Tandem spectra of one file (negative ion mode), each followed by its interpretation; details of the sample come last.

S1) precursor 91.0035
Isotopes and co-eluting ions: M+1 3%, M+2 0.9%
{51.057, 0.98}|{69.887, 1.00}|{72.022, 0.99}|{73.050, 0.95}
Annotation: Likely inorganic or metal-containing ion. A better scan would help confirm this. RT = 4.3 min CE 35.

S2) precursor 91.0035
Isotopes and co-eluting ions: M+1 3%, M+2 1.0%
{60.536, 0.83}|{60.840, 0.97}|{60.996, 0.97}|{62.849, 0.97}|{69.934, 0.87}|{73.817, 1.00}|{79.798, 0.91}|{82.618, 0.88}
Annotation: Likely inorganic or metal-containing ion. A better scan would help confirm this. RT = 4.4 min CE 35.

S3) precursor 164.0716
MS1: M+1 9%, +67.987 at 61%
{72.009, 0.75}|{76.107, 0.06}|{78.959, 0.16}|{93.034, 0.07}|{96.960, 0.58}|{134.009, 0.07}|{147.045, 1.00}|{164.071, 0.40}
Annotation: Likely Phenylalanine, NC(Cc1ccccc1)C(=O)O (C9H11NO2, [M-H]-). Class: Carboxylic acids and derivatives. RT = 4.4 min CE 35.
Possible structures for C9H11NO2 [M-H]- (probability): 84% Phenylalanine, NC(Cc1ccccc1)C(=O)O | 16% not listed
Peak formulas, by exact mass: 72.009 = C2H2NO2- (loss of C7H8) | 93.034 = C6H5O- (loss of C3H5NO) | 147.045 = C9H7O2- (loss of NH3) | 164.071 = C9H10NO2- (precursor)

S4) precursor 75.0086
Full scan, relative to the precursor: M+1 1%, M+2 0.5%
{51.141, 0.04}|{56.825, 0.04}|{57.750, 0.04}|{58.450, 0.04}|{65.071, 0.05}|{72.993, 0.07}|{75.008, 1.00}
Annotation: Ion formula C2H3O3-; adduct and structure open. A better scan would help confirm this. RT = 4.3 min CE 35.

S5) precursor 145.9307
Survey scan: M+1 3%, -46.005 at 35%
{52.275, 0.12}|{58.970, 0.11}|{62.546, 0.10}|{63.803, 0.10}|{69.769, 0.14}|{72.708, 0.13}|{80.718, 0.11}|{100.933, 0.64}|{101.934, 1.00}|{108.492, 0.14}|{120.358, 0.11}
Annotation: Likely inorganic or metal-containing ion. A better scan would help confirm this. RT = 4.3 min CE 35.

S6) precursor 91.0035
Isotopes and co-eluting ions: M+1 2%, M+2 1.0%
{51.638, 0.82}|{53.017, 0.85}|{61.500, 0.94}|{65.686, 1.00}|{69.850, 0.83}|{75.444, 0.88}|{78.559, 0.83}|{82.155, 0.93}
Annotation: Likely inorganic or metal-containing ion. A better scan would help confirm this. RT = 4.4 min CE 35.

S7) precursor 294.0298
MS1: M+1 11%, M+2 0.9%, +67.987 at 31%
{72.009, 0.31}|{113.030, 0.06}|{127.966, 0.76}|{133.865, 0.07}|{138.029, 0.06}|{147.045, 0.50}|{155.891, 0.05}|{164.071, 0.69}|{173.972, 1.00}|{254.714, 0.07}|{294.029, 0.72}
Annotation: Tentative formulas, best first: C9H14NO6P2- (60% of fragment height). RT = 4.4 min CE 35.

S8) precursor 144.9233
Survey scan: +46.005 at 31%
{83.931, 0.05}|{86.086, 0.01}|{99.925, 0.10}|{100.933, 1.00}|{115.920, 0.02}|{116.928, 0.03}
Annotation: Likely inorganic or metal-containing ion. RT = 4.3 min CE 35.

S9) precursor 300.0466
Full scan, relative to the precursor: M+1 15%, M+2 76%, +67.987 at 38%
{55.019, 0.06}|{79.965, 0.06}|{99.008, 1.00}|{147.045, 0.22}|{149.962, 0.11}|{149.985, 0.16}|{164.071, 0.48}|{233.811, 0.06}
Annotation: Tentative formulas, best first: C13H15ClNO3S- (58% of fragment height). The first would be C13H16ClNO3S as [M-H]-. Assuming C13H15ClNO3S-: fragments: 164.071 C9H10NO2-, 147.045 C9H7O2-, 99.008 C4H3O3-, 55.019 C3H3O-. RT = 4.4 min CE 35.

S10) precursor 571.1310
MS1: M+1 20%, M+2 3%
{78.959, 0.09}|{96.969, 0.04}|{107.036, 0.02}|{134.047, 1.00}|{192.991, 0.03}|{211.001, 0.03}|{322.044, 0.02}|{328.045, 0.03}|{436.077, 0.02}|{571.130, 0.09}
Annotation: Tentatively Nc1ccn(C2OC(COP(=O)(O)OC3C(CO)OC(n4cnc5c(N)ncnc54)C3O)C(O)C2O)c(=O)n1 or a related isomer (C19H25N8O11P, [M-H]-). Class: Pyrimidine nucleotides. RT = 4.5 min CE 35.
Possible structures for C19H25N8O11P [M-H]- (probability): 28% Nc1ccn(C2OC(COP(=O)(O)OC3C(CO)OC(n4cnc5c(N)ncnc54)C3O)C(O)C2O)c(=O)n1 | 20% CpA, Nc1ccn(C2OC(CO)C(OP(=O)(O)OCC3OC(n4cnc5c(N)ncnc54)C(O)C3O)C2O)c(=O)n1 | 13% Nc1ccn(C2OC(CO)C(O)C2OP(=O)(O)OCC2OC(n3cnc4c(N)ncnc43)C(O)C2O)c(=O)n1 | 7% Nc1ccn(C2OC(COP(=O)(O)OC3C(O)C(CO)OC3n3cnc4c(N)ncnc43)C(O)C2O)c(=O)n1 | 32% not listed
Peak formulas, by exact mass: 78.959 = O3P- | 96.969 = H2O4P- | 134.047 = C5H4N5- | 571.130 = C19H24N8O11P- (precursor)

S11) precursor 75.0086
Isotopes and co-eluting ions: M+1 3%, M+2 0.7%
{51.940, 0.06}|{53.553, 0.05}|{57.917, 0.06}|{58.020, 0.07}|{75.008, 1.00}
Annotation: Ion formula C2H3O3-; adduct and structure open. A better scan would help confirm this. RT = 4.4 min CE 35.

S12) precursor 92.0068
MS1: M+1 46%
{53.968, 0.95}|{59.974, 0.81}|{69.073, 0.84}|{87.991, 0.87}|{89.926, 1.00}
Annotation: Likely inorganic or metal-containing ion. RT = 4.5 min CE 35.

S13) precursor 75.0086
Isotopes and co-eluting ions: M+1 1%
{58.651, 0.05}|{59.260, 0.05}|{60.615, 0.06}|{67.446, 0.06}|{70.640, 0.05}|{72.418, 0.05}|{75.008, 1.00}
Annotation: Ion formula C2H3O3-; adduct and structure open. A better scan would help confirm this. RT = 4.5 min CE 35.

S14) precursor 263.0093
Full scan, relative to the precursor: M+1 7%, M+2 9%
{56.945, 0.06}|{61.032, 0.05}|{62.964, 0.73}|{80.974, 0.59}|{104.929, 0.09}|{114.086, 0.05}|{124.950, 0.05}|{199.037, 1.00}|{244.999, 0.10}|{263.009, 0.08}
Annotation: Ion formula probably C5H13O8P2-. RT = 4.5 min CE 35.
Peak formulas, by exact mass: 80.974 = H2O3P- (loss of C5H11O5P) | 244.999 = C5H11O7P2- (loss of H2O) | 263.009 = C5H13O8P2- (precursor)

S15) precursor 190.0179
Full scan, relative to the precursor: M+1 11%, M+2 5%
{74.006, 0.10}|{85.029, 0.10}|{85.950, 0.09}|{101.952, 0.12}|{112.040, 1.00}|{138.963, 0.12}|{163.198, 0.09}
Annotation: Ion formula probably C6H8NO4S-. RT = 4.4 min CE 35.
Peak formulas, by exact mass: 74.006 = C2H4NS- (loss of C4H4O4) | 85.029 = C4H5O2- (loss of C2H3NO2S) | 112.040 = C5H6NO2- (loss of CH2O2S)

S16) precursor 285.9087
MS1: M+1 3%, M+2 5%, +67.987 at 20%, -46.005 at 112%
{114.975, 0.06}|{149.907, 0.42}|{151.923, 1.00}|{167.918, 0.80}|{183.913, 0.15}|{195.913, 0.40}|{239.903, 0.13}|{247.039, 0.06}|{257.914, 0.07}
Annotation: Likely inorganic or metal-containing ion. RT = 4.3 min CE 35.

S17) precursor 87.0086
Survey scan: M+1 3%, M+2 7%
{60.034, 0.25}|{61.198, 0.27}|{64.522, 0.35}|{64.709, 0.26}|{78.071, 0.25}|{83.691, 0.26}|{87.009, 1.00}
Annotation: Ion formula C3H3O3-; adduct and structure open. May be an in-source fragment. Much of the strong signal is not assigned to this ion. RT = 4.3 min CE 35.

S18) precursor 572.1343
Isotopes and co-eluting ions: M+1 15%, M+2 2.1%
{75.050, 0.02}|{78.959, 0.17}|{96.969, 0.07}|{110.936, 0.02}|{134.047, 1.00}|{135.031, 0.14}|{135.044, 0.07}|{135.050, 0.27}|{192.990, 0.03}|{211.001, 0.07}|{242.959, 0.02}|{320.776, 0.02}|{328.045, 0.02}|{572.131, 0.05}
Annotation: Tentatively Nc1ccn(C2OC(COP(=O)(O)OC3C(CO)OC(n4cnc5c(N)ncnc54)C3O)C(O)C2O)c(=O)n1 or a related isomer (C19H25N8O11P, [M-H]-). Class: Pyrimidine nucleotides. The selected precursor is its M+1 isotope peak. RT = 4.5 min CE 35.

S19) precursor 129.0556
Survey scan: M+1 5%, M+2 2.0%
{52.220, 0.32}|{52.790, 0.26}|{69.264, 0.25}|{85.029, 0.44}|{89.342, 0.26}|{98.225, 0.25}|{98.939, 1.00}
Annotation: Ion formula C6H9O3-; adduct and structure open. A better scan would help confirm this. Much of the strong signal is not assigned to this ion. RT = 4.5 min CE 35.

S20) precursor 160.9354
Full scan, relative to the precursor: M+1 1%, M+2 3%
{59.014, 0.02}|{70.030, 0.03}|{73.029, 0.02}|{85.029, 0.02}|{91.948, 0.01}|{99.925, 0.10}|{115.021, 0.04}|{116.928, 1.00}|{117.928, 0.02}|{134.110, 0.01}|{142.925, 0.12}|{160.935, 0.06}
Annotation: Likely inorganic or metal-containing ion. RT = 4.4 min CE 35.

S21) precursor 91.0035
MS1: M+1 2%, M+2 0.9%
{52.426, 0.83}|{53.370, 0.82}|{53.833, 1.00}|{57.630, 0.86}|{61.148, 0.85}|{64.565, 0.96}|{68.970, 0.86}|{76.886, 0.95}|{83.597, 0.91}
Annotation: Likely inorganic or metal-containing ion. A better scan would help confirm this. RT = 4.5 min CE 35.

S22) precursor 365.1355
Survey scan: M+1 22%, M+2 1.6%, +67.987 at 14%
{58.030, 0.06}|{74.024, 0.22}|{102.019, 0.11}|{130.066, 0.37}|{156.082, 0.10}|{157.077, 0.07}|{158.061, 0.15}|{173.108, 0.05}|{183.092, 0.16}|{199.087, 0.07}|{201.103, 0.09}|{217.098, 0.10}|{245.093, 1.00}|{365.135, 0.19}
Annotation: Tentatively Tryptophan 2-C-mannoside, NC(Cc1c(C2OC(CO)C(O)C(O)C2O)[nH]c2ccccc12)C(=O)O or a related isomer (C17H22N2O7, [M-H]-). RT = 4.3 min CE 35.
Possible structures for C17H22N2O7 [M-H]- (probability): 38% Tryptophan 2-C-mannoside, NC(Cc1c(C2OC(CO)C(O)C(O)C2O)[nH]c2ccccc12)C(=O)O | 13% O=C(O)C1Cc2c([nH]c3ccccc23)C(C(O)C(O)C(O)C(O)CO)N1 | 49% not listed
Peak formulas, by exact mass: 58.030 = C2H4NO- | 74.024 = C2H4NO2- | 102.019 = C3H4NO3- | 130.066 = C9H8N- | 156.082 = C11H10N- | 157.077 = C10H9N2- | 158.061 = C10H8NO- | 173.108 = C11H13N2- (loss of C6H8O7) | 183.092 = C12H11N2- (loss of C5H10O7) | 199.087 = C12H11N2O- (loss of C5H10O6) | 201.103 = C12H13N2O- (loss of C5H8O6) | 217.098 = C12H13N2O2- (loss of C5H8O5) | 245.093 = C13H13N2O3- (loss of C4H8O4) | 365.135 = C17H21N2O7- (precursor)

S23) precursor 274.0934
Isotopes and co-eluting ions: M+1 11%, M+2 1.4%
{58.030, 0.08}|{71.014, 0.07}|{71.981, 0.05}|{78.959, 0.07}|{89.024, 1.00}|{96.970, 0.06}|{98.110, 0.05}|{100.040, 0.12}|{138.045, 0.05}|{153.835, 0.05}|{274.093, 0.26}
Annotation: Tentatively CC(O)=NC1C2OCC(O2)C(O)C1OC(C)C(=O)O (C11H17NO7, [M-H]-). RT = 4.4 min CE 35.
Possible structures for C11H17NO7 [M-H]- (probability): 62% CC(O)=NC1C2OCC(O2)C(O)C1OC(C)C(=O)O | 6% CC(=O)NC1C2COC(O2)C(O)C1OC(C)C(=O)O | 32% not listed
Peak formulas, by exact mass: 58.030 = C2H4NO- | 71.014 = C3H3O2- | 89.024 = C3H5O3- (loss of C8H11NO4) | 100.040 = C4H6NO2- (loss of C7H10O5) | 274.093 = C11H16NO7- (precursor)

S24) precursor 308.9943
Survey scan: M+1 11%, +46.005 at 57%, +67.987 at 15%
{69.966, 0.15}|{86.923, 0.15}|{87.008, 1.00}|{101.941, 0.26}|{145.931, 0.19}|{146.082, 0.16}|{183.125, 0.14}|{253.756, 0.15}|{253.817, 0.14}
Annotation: Likely inorganic or metal-containing ion. A better scan would help confirm this. RT = 4.5 min CE 35.

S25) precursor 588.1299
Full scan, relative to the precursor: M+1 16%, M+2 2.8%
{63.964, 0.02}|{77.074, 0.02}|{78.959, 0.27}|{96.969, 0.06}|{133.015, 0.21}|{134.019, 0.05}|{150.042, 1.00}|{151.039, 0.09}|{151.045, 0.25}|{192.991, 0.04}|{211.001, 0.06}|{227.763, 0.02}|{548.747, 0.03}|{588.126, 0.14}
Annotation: Tentatively Nc1ccn(C2OC(COP(=O)(O)OC3C(CO)OC(n4cnc5c(=O)[nH]c(N)nc54)C3O)C(O)C2O)c(=O)n1 or a related isomer (C19H25N8O12P, [M-H]-). The selected precursor is its M+1 isotope peak. RT = 4.5 min CE 35.

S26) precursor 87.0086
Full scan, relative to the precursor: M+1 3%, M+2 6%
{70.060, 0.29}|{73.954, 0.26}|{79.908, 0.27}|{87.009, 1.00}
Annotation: Ion formula C3H3O3-; adduct and structure open. May be an in-source fragment. RT = 4.5 min CE 35.

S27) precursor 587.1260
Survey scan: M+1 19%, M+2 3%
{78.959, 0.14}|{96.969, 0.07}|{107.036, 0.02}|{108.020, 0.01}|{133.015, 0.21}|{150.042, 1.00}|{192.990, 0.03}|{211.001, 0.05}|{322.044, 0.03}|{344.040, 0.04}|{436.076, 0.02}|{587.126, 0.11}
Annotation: Tentatively Nc1ccn(C2OC(COP(=O)(O)OC3C(CO)OC(n4cnc5c(=O)[nH]c(N)nc54)C3O)C(O)C2O)c(=O)n1 or a related isomer (C19H25N8O12P, [M-H]-). RT = 4.4 min CE 35.
Possible structures for C19H25N8O12P [M-H]- (probability): 42% Nc1ccn(C2OC(COP(=O)(O)OC3C(CO)OC(n4cnc5c(=O)[nH]c(N)nc54)C3O)C(O)C2O)c(=O)n1 | 24% Nc1ccn(C2OC(CO)C(OP(=O)(O)OCC3OC(n4cnc5c(=O)[nH]c(N)nc54)C(O)C3O)C2O)c(=O)n1 | 8% N=c1ccn(C2OC(CO)C(O)C2OP(=O)(O)OCC2OC(n3cnc4c(O)nc(=N)[nH]c43)C(O)C2O)c(O)n1 | 4% Nc1ccn(C2OC(COP(=O)(O)OC3C(O)C(CO)OC3n3cnc4c(=O)[nH]c(N)nc43)C(O)C2O)c(=O)n1 | 4% Nc1ccn(C2OC(COP(=O)(O)OCC3OC(n4cnc5c(=O)[nH]c(N)nc54)C(O)C3O)C(O)C2O)c(=O)n1 | 18% not listed
Peak formulas, by exact mass: 78.959 = O3P- | 96.969 = H2O4P- | 150.042 = C5H4N5O- | 211.001 = C5H8O7P- | 587.126 = C19H24N8O12P- (precursor)

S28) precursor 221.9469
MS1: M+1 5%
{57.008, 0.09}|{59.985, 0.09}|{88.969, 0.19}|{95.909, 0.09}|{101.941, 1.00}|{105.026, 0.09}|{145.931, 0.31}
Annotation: Likely inorganic or metal-containing ion. RT = 4.3 min CE 35.

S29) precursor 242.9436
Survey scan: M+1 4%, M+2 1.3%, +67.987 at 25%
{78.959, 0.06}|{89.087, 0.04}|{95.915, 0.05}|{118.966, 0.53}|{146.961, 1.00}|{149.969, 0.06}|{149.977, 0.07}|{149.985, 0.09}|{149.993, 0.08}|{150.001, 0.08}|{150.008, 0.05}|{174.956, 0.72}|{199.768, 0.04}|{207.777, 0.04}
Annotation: Likely inorganic or metal-containing ion. RT = 4.5 min CE 35.

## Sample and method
Organism or sample type: Homo sapiens
MS platform: Thermo Fusion Tribrid Orbitrap
Sample: treatment: none (non-IBD control); material: colon biopsy; clinical group: non-IBD control; chromatography: Reversed phase; ACQUITY UPLC CSH C18 (100 x 1 mm, 1.7 um); factor: Control; sample source: Biopsy
Dataset: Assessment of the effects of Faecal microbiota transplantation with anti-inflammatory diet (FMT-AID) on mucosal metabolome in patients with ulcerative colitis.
